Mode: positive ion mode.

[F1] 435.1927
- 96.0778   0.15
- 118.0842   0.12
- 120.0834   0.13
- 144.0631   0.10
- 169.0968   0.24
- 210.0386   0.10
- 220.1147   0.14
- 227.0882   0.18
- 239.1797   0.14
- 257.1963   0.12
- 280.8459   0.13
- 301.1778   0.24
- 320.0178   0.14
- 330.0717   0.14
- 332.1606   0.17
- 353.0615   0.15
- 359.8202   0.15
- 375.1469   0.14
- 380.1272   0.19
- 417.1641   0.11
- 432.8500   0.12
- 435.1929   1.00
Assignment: Ion formula probably C25H28N3O2S+. The selected precursor is its M+1 isotope peak. Retention 0.7 min.

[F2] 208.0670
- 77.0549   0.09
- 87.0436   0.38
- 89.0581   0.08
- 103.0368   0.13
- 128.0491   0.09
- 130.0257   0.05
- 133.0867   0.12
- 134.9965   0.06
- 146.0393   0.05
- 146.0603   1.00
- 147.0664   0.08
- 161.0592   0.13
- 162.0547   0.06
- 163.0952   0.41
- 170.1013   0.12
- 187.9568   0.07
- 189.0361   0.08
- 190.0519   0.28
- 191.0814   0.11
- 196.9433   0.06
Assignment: By mass alone: 87.0436 C4H7O2+. Formula: undetermined. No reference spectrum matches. Retention 1.0 min.

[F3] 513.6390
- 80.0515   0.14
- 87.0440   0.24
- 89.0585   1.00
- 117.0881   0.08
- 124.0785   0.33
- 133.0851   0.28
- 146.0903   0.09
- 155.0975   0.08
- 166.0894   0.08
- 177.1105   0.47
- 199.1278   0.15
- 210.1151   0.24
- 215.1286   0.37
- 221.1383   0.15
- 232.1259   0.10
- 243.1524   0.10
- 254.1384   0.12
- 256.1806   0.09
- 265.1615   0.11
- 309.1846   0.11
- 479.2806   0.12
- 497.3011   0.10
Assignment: By mass alone: 133.0851 C6H13O3+, 87.0440 C4H7O2+. Possible markers: 133.0851 (polyethylene glycol unit). Formula: undetermined. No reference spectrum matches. Retention 3.8 min.

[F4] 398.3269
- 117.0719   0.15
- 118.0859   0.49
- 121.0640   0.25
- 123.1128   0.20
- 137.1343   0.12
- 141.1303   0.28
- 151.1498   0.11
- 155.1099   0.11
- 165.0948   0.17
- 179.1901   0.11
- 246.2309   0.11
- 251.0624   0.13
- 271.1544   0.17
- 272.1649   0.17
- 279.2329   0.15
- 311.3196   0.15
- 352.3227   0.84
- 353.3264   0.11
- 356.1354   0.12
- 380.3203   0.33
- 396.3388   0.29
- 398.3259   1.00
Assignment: Ion formula probably C23H44NO4+. Retention 6.5 min.

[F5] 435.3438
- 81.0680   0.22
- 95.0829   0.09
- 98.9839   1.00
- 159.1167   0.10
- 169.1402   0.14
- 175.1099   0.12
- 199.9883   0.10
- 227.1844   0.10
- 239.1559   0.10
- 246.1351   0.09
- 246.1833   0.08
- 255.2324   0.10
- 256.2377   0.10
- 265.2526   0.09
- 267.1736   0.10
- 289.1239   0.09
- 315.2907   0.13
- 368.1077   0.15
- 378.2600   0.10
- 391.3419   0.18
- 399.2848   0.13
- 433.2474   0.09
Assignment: By mass alone: 159.1167 C12H15+. Formula: undetermined. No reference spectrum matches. Retention 7.7 min.

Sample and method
Organism: Homo sapiens
MS platform: maXis
Study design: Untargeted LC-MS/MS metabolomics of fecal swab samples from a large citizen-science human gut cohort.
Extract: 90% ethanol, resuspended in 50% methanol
Clinical group: unhealthy (not otherwise specified)
Material: feces
Dataset: AmericanGut3K dataset
